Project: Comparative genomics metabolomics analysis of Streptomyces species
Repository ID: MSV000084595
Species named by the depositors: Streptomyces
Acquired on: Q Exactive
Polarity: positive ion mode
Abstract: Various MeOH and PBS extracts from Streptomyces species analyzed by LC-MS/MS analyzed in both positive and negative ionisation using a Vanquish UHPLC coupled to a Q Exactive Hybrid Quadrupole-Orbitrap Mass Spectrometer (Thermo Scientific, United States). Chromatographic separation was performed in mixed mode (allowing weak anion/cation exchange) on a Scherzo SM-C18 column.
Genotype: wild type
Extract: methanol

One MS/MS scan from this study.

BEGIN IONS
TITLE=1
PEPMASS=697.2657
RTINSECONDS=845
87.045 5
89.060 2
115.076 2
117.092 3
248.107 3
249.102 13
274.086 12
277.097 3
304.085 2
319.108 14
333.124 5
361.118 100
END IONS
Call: Candidate ion formulas, none certain: C28H45N2O18+ 0.24.
